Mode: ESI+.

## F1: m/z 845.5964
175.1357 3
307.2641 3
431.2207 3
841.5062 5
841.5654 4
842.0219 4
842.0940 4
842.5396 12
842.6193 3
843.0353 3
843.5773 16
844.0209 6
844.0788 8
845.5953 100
Ion formula probably C44H86NaO13+. A better scan would help confirm this. Elutes at 8.7 min.

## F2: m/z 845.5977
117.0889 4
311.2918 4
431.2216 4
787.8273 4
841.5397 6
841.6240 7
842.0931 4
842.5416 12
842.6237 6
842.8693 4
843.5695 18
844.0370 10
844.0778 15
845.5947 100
Ion formula probably C44H86NaO13+. A better scan would help confirm this. Elutes at 8.7 min.

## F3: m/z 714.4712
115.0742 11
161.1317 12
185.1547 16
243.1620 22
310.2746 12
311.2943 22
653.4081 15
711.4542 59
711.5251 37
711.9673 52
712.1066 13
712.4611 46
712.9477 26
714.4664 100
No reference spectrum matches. No confident formula. Small ions: 161.1317 C12H17+. Elutes at 8.7 min.

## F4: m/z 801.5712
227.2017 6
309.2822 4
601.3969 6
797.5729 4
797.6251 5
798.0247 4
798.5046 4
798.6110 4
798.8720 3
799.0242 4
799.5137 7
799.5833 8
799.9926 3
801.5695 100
Ion formula probably C42H82NaO12+. A better scan would help confirm this. Elutes at 8.7 min.

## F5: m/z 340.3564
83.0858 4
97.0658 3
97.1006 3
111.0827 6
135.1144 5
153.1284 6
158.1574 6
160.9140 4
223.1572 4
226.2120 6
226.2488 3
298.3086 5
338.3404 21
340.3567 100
Ion formula probably C22H46NO+. A better scan would help confirm this. Elutes at 8.8 min.

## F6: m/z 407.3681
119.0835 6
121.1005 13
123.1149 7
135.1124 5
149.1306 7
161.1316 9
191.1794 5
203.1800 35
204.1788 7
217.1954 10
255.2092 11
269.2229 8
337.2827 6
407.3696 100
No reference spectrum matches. No confident formula. Small ions: 161.1316 C12H17+, 135.1124 C5H15N2O2+, 121.1005 C9H13+. Elutes at 8.8 min.

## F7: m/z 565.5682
108.0850 5
173.1208 4
280.2650 4
281.2980 16
282.2783 100 C18H36NO+
283.2841 16
299.3068 16
309.3266 15
310.3097 90 C20H40NO+
311.3152 22
327.3354 29 C20H43N2O+
563.4122 6
565.5663 92 C36H73N2O2+ precursor
Likely N-[2-(hexadecanoylamino)ethyl]octadecanamide, CCCCCCCCCCCCCCCCCC(=O)NCCNC(=O)CCCCCCCCCCCCCCC or a close isomer (C36H72N2O2, [M+H]+). Likely class: Fatty Acyls. A better scan would help confirm this. Elutes at 8.9 min.
Candidates for C36H72N2O2 [M+H]+, with the chance of each: N-[2-(hexadecanoylamino)ethyl]octadecanamide, CCCCCCCCCCCCCCCCCC(=O)NCCNC(=O)CCCCCCCCCCCCCCC 74%; not listed 26%

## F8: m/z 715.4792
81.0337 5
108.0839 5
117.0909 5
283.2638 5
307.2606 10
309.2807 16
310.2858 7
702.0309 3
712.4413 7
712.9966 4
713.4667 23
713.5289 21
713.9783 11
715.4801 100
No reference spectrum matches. No confident formula. Small ions: 117.0909 C6H13O2+, 81.0337 C5H5O+. Elutes at 8.9 min.

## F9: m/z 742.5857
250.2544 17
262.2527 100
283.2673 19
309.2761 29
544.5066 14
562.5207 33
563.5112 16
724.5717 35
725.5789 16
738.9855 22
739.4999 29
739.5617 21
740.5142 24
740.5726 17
The ion is C42H80NO9+. A better scan would help confirm this. Elutes at 8.9 min.

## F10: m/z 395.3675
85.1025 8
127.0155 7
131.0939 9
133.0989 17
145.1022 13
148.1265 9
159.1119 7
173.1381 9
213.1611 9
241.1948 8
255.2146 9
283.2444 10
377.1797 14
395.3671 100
Ion formula probably C29H47+. A better scan would help confirm this. Elutes at 8.9 min.

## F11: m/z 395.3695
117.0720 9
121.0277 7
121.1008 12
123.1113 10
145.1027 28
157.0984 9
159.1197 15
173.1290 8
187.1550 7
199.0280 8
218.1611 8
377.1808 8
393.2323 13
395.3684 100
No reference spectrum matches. No confident formula. Small ions: 121.1008 C9H13+. Elutes at 9.0 min.

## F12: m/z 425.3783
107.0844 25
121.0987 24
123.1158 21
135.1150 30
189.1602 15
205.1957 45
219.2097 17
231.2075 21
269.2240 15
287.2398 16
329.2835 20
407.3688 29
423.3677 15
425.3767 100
Ion formula probably C30H49O+. Elutes at 9.1 min.

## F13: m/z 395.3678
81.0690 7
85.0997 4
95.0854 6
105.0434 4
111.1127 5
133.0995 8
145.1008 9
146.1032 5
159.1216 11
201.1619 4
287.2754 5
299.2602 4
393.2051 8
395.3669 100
The ion is C29H47+. A better scan would help confirm this. Elutes at 9.1 min.

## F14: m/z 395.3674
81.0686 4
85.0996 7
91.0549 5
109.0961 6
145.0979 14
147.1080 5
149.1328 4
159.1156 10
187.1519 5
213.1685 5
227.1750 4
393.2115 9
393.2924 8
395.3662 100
Ion formula probably C29H47+. Elutes at 9.1 min.

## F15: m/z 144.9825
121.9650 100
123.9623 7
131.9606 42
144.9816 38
Reads as inorganic or metal-containing ion. Elutes at 9.3 min.

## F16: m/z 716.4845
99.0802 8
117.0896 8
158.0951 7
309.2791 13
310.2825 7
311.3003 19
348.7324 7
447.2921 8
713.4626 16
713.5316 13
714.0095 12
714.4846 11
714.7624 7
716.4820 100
Ion formula probably C38H71NO9P+. A better scan would help confirm this. Elutes at 9.3 min.

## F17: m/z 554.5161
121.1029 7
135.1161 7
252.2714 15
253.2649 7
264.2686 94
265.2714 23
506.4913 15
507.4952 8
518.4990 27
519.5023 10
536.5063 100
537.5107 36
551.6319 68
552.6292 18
The ion is C34H68NO4+. A better scan would help confirm this. Elutes at 9.4 min.

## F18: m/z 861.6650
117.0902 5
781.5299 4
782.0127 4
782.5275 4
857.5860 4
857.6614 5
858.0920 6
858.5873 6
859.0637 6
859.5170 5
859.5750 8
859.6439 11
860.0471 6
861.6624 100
Ion formula probably C48H93O12+. Elutes at 9.4 min.

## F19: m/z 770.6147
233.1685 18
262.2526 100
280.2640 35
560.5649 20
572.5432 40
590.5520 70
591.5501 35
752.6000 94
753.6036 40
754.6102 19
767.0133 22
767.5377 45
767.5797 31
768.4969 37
The ion is C44H84NO9+. A better scan would help confirm this. Elutes at 9.4 min.

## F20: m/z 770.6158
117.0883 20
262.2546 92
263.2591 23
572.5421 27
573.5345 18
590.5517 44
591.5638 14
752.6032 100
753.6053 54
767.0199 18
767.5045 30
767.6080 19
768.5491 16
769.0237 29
Ion formula probably C44H84NO9+. Elutes at 9.4 min.

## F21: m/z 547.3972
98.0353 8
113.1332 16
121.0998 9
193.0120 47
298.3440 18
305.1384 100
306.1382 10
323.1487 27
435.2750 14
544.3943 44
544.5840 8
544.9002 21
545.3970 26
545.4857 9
Ion formula probably C33H55O6+. Elutes at 9.6 min.

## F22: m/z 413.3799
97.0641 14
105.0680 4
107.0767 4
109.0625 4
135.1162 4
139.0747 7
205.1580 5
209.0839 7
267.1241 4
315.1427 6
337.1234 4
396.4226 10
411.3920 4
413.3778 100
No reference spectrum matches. No confident formula. Small ions: 135.1162 C10H15+, 97.0641 C6H9O+. Elutes at 9.7 min.

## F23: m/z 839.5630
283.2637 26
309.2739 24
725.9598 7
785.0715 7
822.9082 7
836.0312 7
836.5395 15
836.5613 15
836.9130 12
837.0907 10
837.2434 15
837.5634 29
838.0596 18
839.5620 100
Ion formula probably C48H80NaO10+. Elutes at 9.9 min.

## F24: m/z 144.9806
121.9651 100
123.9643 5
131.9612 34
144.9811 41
Reads as inorganic or metal-containing ion. Elutes at 10.2 min.

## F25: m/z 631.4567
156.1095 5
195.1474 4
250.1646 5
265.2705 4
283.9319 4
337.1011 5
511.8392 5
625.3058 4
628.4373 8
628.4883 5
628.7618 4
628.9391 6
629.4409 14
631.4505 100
Ion formula probably C38H63O7+. Elutes at 10.3 min.

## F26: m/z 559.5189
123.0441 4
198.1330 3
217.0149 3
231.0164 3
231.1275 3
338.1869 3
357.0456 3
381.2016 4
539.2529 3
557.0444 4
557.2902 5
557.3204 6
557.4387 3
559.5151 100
Ion formula probably C34H68N2NaO2+. This ion alone may not settle the call. Elutes at 10.3 min.

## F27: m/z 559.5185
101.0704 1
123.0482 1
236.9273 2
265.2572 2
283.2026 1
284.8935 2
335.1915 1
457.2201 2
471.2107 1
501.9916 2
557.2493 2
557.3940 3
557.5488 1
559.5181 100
Ion formula probably C34H68N2NaO2+. This ion alone may not settle the call. Elutes at 10.3 min.

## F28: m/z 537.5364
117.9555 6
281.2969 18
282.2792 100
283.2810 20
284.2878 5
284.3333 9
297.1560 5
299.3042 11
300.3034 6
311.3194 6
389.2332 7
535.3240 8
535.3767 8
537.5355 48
Ion formula probably C34H69N2O2+. A better scan would help confirm this. Elutes at 10.4 min.

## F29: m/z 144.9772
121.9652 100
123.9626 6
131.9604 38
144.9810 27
Reads as inorganic or metal-containing ion. Elutes at 10.4 min.
